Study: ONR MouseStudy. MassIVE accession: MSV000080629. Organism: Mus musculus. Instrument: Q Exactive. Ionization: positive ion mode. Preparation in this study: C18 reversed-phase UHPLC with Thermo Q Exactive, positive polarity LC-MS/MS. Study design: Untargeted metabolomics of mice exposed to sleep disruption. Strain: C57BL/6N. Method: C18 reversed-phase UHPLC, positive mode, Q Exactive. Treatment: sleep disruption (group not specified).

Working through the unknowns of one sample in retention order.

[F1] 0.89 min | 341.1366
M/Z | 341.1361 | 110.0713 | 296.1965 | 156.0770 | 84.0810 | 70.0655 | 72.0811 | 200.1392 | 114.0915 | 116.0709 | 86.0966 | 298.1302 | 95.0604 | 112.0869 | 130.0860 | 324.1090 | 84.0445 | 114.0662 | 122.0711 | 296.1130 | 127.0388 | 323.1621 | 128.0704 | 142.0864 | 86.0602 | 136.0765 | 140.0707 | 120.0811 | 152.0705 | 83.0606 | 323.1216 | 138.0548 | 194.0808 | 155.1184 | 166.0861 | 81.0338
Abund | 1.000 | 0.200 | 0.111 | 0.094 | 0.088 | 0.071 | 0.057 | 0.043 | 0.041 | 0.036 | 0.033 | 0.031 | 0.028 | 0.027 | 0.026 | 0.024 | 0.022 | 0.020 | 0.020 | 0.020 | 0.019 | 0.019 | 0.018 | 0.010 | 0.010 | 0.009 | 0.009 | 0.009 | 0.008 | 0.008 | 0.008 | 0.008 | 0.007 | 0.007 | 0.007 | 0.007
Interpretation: Precursor loses NH3 to 324.1090, HNCO to 298.1302. Low-mass fragments fit 122.0711 C6H8N3+, 116.0709 C5H10NO2+, 95.0604 C5H7N2+, 86.0966 C5H12N+, 84.0810 C5H10N+, 84.0445 C4H6NO+, 72.0811 C4H10N+, 70.0655 C4H8N+.

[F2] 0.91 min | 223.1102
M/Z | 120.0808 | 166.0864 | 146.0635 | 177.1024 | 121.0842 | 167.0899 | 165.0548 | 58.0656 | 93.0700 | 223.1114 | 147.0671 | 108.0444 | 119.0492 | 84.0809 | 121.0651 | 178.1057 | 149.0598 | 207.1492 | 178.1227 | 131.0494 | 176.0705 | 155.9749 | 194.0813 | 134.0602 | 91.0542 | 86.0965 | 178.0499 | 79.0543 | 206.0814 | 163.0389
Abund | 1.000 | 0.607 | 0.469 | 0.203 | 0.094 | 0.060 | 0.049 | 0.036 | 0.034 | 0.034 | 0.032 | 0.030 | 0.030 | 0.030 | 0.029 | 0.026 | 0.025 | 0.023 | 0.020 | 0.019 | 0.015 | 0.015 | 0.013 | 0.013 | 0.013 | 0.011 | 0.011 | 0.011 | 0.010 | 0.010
ion | C8H10N+ | C9H12NO2+ loss of C2H3NO | - | C10H13N2O+ loss of CH2O2 | - | - | C9H9O3+ loss of C2H6N2 | - | - | - | - | - | - | - | - | - | - | - | - | - | - | - | - | - | - | - | - | - | - | -
Interpretation: Likely formula C11H14N2O3 ([M+H]+, ion C11H15N2O3+).
Chance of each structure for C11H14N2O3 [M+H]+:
- 0.11 Glycyl-phenylalanine, NCC(=O)NC(Cc1ccccc1)C(=O)O
- 0.89 other

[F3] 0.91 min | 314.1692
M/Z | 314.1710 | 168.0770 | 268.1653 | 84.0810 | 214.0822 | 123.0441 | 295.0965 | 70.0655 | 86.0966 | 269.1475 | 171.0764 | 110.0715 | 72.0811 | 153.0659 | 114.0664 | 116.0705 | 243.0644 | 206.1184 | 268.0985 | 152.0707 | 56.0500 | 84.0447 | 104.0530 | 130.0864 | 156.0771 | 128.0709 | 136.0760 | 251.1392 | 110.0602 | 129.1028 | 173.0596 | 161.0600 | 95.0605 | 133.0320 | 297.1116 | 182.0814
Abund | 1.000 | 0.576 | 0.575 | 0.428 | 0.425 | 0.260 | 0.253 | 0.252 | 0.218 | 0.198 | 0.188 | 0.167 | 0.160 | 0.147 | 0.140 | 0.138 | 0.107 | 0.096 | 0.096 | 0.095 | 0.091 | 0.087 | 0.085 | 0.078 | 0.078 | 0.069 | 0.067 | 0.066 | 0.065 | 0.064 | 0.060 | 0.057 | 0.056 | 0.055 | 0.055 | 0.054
ion | C14H24N3O5+ (precursor) | C7H10N3O2+ | C13H22N3O3+ loss of CH2O2 | C5H10N+ | C8H12N3O4+ | C7H7O2+ | - | C4H8N+ | C5H12N+ | - | C7H11N2O3+ | C5H8N3+ | C4H10N+ | C7H9N2O2+ | C4H8N3O+ | C5H10NO2+ | - | C12H16NO2+ | - | C8H10NO2+ | C3H6N+ | C4H6NO+ | - | C6H12NO2+ | C6H10N3O2+ | C6H10NO2+ | C8H10NO+ | C13H19N2O3+ loss of CH5NO2 | C6H8NO+ | C6H13N2O+ | C11H9O2+ | C10H9O2+ | C5H7N2+ | - | - | C9H12NO3+
Interpretation: Best ion formula, uncertain: C14H24N3O5+. A better scan would help confirm this.

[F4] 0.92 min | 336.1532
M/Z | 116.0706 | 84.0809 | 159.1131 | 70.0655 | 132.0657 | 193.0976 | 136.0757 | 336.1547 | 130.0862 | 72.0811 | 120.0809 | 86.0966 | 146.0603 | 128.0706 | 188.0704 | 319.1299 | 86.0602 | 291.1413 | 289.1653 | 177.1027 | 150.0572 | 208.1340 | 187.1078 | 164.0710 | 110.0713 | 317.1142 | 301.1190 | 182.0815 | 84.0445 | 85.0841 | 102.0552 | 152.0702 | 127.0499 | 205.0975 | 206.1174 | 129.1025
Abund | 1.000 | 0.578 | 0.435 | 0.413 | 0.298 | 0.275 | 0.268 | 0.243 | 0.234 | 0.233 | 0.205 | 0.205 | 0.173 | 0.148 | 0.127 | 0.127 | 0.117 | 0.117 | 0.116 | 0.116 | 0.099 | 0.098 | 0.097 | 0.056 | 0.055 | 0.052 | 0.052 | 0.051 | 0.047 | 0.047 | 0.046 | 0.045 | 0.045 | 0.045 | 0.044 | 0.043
ion | C5H10NO2+ | C5H10N+ | C7H15N2O2+ | C4H8N+ | C5H10NO3+ | C10H13N2O2+ | C8H10NO+ | C16H22N3O5+ (precursor) | C6H12NO2+ | C4H10N+ | C8H10N+ | C5H12N+ | C9H8NO+ | C6H10NO2+ | C11H10NO2+ | C16H19N2O5+ loss of NH3 | C4H8NO+ | - | - | C10H13N2O+ | - | C12H18NO2+ | C8H15N2O3+ | C9H10NO2+ | C5H8N3+ | - | C16H17N2O4+ loss of H2O + NH3 | C9H12NO3+ | C4H6NO+ | - | C4H8NO2+ | C8H10NO2+ | C5H7N2O2+ | C11H13N2O2+ | C12H16NO2+ | C6H13N2O+
Interpretation: Likely formula C16H21N3O5 ([M+H]+, ion C16H22N3O5+).
Chance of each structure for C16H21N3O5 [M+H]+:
- 0.14 Gly-Tyr-Pro, NCC(=O)NC(Cc1ccc(O)cc1)C(=O)N1CCCC1C(=O)O
- 0.86 other

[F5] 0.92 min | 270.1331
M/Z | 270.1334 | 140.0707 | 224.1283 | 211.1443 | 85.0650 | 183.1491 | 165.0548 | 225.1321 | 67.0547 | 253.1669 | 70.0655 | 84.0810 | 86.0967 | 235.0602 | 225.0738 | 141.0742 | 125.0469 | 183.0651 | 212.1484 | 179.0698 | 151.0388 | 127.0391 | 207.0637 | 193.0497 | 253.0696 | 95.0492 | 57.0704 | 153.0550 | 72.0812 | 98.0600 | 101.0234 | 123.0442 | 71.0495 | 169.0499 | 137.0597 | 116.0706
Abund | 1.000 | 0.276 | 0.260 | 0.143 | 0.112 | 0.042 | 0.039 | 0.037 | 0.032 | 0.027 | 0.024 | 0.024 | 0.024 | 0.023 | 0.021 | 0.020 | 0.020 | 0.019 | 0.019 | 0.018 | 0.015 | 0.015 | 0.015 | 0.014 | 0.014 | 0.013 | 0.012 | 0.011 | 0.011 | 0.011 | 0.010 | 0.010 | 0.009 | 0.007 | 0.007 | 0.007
ion | C13H20NO5+ (precursor) | C7H10NO2+ | C12H18NO3+ loss of CH2O2 | - | C5H9O+ | - | C9H9O3+ | - | C5H7+ | - | C4H8N+ | C5H10N+ | C5H12N+ | - | - | - | - | C9H11O4+ loss of C4H9NO | - | C10H11O3+ loss of C3H9NO2 | C8H7O3+ | C6H7O3+ | - | C10H9O4+ loss of C3H11NO | - | C6H7O+ | C4H9+ | C8H9O3+ | - | - | - | - | - | - | - | -
Interpretation: Likely formula C13H19NO5 ([M+H]+, ion C13H20NO5+). A better scan would help confirm this.

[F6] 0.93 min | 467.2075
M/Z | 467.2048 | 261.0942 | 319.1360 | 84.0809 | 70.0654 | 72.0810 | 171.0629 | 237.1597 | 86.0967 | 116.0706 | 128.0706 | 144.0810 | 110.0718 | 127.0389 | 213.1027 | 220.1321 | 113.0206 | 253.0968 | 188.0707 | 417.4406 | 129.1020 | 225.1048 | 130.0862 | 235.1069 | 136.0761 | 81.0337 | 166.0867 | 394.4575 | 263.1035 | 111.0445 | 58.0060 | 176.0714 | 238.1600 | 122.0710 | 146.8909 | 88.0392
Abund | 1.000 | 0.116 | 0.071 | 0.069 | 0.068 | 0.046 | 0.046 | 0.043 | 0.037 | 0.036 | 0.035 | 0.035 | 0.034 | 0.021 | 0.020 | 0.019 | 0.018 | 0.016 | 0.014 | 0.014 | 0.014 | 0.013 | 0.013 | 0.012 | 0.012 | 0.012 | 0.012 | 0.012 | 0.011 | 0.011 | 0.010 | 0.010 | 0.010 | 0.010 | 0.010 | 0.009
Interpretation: Low-mass fragments fit 144.0810 C10H10N+, 136.0761 C8H10NO+, 122.0710 C6H8N3+, 116.0706 C5H10NO2+, 111.0445 C6H7O2+, 88.0392 C3H6NO2+, 86.0967 C5H12N+, 84.0809 C5H10N+, 81.0337 C5H5O+, 72.0810 C4H10N+, 70.0654 C4H8N+.

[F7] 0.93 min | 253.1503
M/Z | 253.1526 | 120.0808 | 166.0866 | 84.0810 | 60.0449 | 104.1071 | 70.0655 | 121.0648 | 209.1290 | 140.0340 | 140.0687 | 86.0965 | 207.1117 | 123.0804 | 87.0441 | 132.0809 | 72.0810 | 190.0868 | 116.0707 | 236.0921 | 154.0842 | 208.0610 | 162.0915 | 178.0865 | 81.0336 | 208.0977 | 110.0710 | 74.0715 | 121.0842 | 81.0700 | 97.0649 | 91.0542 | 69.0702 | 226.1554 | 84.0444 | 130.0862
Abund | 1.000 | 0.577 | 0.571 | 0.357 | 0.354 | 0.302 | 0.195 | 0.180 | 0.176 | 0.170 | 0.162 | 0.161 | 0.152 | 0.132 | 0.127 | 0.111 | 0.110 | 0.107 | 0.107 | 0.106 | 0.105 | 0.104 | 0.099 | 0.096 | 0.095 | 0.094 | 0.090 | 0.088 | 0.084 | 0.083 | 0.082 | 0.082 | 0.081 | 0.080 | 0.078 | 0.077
ion | C11H22N2NaO3+ (precursor) | C8H10N+ | C9H12NO2+ loss of C2H10NNaO | C5H10N+ | C2H6NO+ | C5H14NO+ | C4H8N+ | C8H9O+ | - | - | C5H11NNaO2+ | C5H12N+ | C9H16N2NaO2+ loss of C2H6O | C8H11O+ | C4H7O2+ | C9H10N+ | C4H10N+ | - | C5H10NO2+ | - | C6H13NNaO2+ loss of C5H9NO | - | C10H12NO+ loss of CH10NNaO2 | - | C5H5O+ | - | - | - | - | C6H9+ | C6H9O+ | C7H7+ | C5H9+ | - | C4H6NO+ | C6H12NO2+
Interpretation: Best ion formula, uncertain: C11H22N2NaO3+.

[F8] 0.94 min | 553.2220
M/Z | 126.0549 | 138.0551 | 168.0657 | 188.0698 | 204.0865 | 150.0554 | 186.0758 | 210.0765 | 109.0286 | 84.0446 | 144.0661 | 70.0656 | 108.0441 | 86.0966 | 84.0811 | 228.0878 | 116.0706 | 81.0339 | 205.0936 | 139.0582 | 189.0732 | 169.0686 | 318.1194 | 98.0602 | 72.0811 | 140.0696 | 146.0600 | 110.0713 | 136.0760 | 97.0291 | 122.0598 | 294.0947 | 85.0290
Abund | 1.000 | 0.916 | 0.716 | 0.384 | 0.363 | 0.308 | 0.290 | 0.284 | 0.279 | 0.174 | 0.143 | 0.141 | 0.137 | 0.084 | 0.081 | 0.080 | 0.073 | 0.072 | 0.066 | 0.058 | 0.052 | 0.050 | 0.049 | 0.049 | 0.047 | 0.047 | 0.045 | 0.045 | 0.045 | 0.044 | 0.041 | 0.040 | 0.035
ion | C6H8NO2+ | C7H8NO2+ | C8H10NO3+ | C11H10NO2+ | C8H14NO5+ | C8H8NO2+ | C8H12NO4+ | C10H12NO4+ | C6H5O2+ | C4H6NO+ | C6H10NO3+ | C4H8N+ | C6H6NO+ | C5H12N+ | C5H10N+ | C10H14NO5+ | C5H10NO2+ | C5H5O+ | - | - | - | - | C13H20NO8+ | C5H8NO+ | C4H10N+ | - | C9H8NO+ | - | C8H10NO+ | C5H5O2+ | C7H8NO+ | - | -
Interpretation: Likely formula C22H36N2O14 ([M+H]+, ion C22H37N2O14+).
Chance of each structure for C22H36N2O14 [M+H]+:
- 0.15 COC(=O)C(C)OC1C(NC(C)=O)C(O)OC(COC(C)=O)C1OC1OC(CO)C(O)C(O)C1NC(C)=O (in silico)
- 0.85 other

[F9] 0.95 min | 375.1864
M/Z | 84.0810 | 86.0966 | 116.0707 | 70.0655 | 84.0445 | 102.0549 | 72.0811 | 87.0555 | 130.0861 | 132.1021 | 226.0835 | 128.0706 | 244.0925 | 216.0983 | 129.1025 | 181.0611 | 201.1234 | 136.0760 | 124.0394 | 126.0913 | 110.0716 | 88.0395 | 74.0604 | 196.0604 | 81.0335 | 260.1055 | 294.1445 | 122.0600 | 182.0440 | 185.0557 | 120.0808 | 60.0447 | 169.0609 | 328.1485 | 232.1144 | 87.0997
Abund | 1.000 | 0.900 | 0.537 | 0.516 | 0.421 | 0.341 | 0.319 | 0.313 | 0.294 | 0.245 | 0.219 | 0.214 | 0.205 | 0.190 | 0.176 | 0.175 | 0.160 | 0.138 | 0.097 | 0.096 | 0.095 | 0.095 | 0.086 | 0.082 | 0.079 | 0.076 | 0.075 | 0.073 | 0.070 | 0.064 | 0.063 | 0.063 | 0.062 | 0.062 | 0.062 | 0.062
ion | C5H10N+ | C5H12N+ | C5H10NO2+ | C4H8N+ | C4H6NO+ | C4H8NO2+ | C4H10N+ | C3H7N2O+ | C6H12NO2+ | C6H14NO2+ | - | C6H10NO2+ | C9H14N3O5+ | C8H14N3O4+ | C6H13N2O+ | C8H9N2O3+ | C9H17N2O3+ | C8H10NO+ | C6H6NO2+ | C7H12NO+ | C5H8N3+ | C3H6NO2+ | C3H8NO+ | C9H10NO4+ | C5H5O+ | - | C14H20N3O4+ loss of CH7NO3 | C7H8NO+ | C8H8NO4+ | C7H9N2O4+ | C8H10N+ | C2H6NO+ | C7H9N2O3+ | C14H22N3O6+ loss of CH5NO | - | -
Interpretation: Likely formula C15H26N4O7 ([M+H]+, ion C15H27N4O7+).

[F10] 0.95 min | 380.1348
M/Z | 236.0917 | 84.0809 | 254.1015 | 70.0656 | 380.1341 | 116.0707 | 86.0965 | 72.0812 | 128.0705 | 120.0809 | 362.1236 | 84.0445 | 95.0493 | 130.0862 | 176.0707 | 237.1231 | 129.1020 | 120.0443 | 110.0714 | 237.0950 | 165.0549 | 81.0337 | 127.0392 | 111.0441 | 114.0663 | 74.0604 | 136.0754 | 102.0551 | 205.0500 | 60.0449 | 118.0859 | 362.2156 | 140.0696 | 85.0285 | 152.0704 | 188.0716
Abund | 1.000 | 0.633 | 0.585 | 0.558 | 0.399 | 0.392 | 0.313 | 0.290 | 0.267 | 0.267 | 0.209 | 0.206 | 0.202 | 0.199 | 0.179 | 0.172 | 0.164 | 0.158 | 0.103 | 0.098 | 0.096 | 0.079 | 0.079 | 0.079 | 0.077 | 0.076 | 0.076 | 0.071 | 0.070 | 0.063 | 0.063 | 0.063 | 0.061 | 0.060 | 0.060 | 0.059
ion | C12H14NO4+ | C5H10N+ | C12H16NO5+ | C4H8N+ | C18H22NO8+ (precursor) | C5H10NO2+ | C5H12N+ | C4H10N+ | C6H10NO2+ | C8H10N+ | C18H20NO7+ loss of H2O | C4H6NO+ | C6H7O+ | C6H12NO2+ | C10H10NO2+ | - | - | C7H6NO+ | - | - | C9H9O3+ | C5H5O+ | C6H7O3+ | C6H7O2+ | - | C3H8NO+ | C8H10NO+ | C4H8NO2+ | C11H9O4+ | C2H6NO+ | C5H12NO2+ | - | - | C4H5O2+ | C8H10NO2+ | C11H10NO2+
Interpretation: Best ion formula, uncertain: C18H22NO8+. A better scan would help confirm this.

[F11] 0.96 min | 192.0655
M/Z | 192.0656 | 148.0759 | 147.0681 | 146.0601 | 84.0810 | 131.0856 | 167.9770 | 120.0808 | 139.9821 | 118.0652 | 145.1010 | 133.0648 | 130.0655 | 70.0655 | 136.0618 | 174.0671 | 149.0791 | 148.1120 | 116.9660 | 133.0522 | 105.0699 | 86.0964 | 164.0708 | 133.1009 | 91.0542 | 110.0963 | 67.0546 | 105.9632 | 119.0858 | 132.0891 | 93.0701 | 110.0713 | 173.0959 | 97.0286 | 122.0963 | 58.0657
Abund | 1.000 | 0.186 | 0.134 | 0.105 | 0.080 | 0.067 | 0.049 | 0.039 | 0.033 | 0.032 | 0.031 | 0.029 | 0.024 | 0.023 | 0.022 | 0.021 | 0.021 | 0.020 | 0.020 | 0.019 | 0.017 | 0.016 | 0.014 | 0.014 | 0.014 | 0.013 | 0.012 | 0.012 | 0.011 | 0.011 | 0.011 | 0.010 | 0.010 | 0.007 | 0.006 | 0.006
ion | C10H10NO3+ (precursor) | C9H10NO+ loss of CO2 | C9H9NO+• | C9H8NO+ loss of CH2O2 | - | - | - | C8H10N+ loss of C2O3 | - | C8H8N+ loss of C2H2O3 | - | C9H9O+ loss of CHNO2 | C9H8N+ loss of CH2O3 | - | - | - | - | - | - | C8H7NO+• | C8H9+ loss of C2HNO3 | - | C9H10NO2+ loss of CO | - | C7H7+ | - | C5H7+ | - | - | - | C7H9+ loss of C3HNO3 | - | - | - | - | -
Interpretation: Likely formula C10H9NO3 ([M+H]+, ion C10H10NO3+).
Chance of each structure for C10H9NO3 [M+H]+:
- 0.11 5-hydroxyindole-3-acetic acid, O=C(O)Cc1c[nH]c2ccc(O)cc12
- 0.89 other

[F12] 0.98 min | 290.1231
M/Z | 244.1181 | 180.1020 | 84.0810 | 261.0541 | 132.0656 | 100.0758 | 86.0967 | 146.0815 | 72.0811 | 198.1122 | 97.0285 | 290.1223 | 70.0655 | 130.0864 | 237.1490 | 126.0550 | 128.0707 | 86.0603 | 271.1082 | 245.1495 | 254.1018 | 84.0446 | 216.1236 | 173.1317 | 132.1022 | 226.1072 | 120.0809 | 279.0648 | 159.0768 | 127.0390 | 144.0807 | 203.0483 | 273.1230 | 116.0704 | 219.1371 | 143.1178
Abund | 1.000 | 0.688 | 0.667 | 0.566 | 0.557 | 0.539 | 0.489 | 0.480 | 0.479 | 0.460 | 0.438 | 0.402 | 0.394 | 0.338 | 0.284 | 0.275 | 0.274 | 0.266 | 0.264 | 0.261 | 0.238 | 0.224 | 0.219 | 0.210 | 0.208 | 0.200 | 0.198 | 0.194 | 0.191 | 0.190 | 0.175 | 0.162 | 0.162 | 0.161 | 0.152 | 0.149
ion | C11H18NO5+ loss of CH2O2 | C10H14NO2+ | C5H10N+ | - | C5H10NO3+ | C5H10NO+ | C5H12N+ | C6H12NO3+ | C4H10N+ | C10H16NO3+ loss of C2H4O4 | C5H5O2+ | C12H20NO7+ (precursor) | C4H8N+ | C6H12NO2+ | - | C6H8NO2+ | C6H10NO2+ | C4H8NO+ | - | - | C12H16NO5+ loss of 2 H2O | C4H6NO+ | C10H18NO4+ loss of C2H2O3 | - | C6H14NO2+ | C11H16NO4+ loss of CH2O2 + H2O | C8H10N+ | - | - | C6H7O3+ | C10H10N+ | - | - | C5H10NO2+ | - | -
Interpretation: Likely formula C12H19NO7 ([M+H]+, ion C12H20NO7+). A better scan would help confirm this.

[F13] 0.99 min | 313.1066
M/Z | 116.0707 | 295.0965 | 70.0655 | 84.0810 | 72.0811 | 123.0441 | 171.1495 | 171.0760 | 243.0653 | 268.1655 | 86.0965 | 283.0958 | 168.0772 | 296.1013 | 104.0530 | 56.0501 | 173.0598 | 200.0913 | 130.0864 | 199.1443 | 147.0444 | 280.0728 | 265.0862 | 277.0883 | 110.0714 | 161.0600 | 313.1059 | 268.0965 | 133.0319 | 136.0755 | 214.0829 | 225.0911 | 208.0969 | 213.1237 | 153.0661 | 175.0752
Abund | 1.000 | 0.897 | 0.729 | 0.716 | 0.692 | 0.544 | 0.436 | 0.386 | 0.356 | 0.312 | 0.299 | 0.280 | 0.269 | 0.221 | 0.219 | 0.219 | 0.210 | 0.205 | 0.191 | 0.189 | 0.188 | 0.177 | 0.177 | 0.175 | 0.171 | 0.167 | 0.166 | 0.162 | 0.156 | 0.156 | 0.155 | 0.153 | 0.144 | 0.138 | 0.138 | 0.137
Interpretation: Precursor loses H2O to 295.0965, CH2O to 283.0958. Ranked ion formulas (unconfirmed): C10H21N2O7S+ 0.55. Top candidate: [M+H]+ of C10H20N2O7S. Assuming C10H21N2O7S+: assigned ions: 295.0965 C10H19N2O6S+, 283.0958 C9H19N2O6S+, 265.0862 C9H17N2O5S+, 243.0653 C6H15N2O6S+, 225.0911 C7H17N2O4S+, 213.1237 C10H17N2O3+, 200.0913 C9H14NO4+, 171.1495 C9H19N2O+, 171.0760 C7H11N2O3+, 161.0600 C10H9O2+, 153.0661 C7H9N2O2+, 147.0444 C9H7O2+, 136.0755 C8H10NO+, 133.0319 C5H9O2S+, 130.0864 C6H12NO2+, 123.0441 C7H7O2+, 116.0707 C5H10NO2+, 104.0530 C4H10NS+, 86.0965 C5H12N+, 84.0810 C5H10N+, 72.0811 C4H10N+, 70.0655 C4H8N+, 56.0501 C3H6N+.

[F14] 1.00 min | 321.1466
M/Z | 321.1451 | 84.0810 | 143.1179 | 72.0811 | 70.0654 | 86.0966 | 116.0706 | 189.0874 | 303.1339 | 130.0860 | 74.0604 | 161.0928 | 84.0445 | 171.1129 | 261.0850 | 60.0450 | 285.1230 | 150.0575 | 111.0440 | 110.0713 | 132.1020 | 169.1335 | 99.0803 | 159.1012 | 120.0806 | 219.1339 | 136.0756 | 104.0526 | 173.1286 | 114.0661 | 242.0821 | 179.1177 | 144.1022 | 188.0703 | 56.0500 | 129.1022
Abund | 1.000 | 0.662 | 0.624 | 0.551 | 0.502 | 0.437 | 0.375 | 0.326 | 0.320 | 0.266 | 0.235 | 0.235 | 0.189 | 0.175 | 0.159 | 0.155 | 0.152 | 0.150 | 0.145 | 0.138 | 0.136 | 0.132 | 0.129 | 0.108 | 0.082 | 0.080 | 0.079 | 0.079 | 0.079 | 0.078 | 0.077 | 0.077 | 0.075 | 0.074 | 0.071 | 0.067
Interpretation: Low-mass fragments fit 144.1022 C7H14NO2+, 120.0806 C8H10N+, 116.0706 C5H10NO2+, 86.0966 C5H12N+, 84.0810 C5H10N+, 84.0445 C4H6NO+, 74.0604 C3H8NO+, 72.0811 C4H10N+, 70.0654 C4H8N+, 60.0450 C2H6NO+, 56.0500 C3H6N+. Ranked ion formulas (unconfirmed): C13H25N2O5S+ 0.08.

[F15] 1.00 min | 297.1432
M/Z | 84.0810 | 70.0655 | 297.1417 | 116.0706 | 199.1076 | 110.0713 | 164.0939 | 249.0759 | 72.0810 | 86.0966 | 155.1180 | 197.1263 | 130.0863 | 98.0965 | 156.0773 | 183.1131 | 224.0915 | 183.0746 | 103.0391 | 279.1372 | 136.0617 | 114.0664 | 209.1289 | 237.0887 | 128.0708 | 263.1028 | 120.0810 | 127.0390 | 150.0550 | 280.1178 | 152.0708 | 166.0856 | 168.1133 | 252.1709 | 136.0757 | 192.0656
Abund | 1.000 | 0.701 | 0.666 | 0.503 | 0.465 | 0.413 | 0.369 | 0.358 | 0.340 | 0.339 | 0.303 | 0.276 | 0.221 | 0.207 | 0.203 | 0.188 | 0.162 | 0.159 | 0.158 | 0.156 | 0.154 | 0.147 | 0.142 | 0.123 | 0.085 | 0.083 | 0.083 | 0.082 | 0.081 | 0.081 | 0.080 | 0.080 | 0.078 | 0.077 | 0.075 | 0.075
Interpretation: Low-mass fragments fit 128.0708 C6H10NO2+, 120.0810 C8H10N+, 116.0706 C5H10NO2+, 103.0391 C4H7O3+, 98.0965 C6H12N+, 86.0966 C5H12N+, 84.0810 C5H10N+, 72.0810 C4H10N+, 70.0655 C4H8N+. Ranked ion formulas (unconfirmed): C14H21N2O5+ 0.37.

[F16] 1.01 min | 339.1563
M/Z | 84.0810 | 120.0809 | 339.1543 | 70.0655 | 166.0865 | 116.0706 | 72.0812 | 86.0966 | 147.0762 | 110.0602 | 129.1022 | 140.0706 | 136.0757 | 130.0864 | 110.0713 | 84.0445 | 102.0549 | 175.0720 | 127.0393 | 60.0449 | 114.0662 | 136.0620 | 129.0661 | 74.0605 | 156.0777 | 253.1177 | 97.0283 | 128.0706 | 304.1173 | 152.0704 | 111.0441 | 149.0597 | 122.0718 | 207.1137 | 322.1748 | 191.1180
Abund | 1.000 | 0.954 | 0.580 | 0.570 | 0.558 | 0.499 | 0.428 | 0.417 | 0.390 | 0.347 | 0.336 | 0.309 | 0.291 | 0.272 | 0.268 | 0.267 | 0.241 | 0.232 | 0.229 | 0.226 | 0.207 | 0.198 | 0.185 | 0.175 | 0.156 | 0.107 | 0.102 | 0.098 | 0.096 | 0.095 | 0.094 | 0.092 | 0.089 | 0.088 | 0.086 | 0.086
ion | C5H10N+ | C8H10N+ | C16H23N2O6+ (precursor) | C4H8N+ | C9H12NO2+ | C5H10NO2+ | C4H10N+ | C5H12N+ | C5H11N2O3+ | C6H8NO+ | C6H13N2O+ | C7H10NO2+ | C8H10NO+ | C6H12NO2+ | - | C4H6NO+ | C4H8NO2+ | C6H11N2O4+ | C6H7O3+ | C2H6NO+ | - | - | C5H9N2O2+ | C3H8NO+ | - | C12H17N2O4+ loss of C4H6O2 | C5H5O2+ | C6H10NO2+ | C16H18NO5+ loss of H2O + NH3 | C8H10NO2+ | C6H7O2+ | C9H9O2+ | - | C11H15N2O2+ | - | C11H15N2O+
Interpretation: Best ion formula, uncertain: C16H23N2O6+. A better scan would help confirm this.
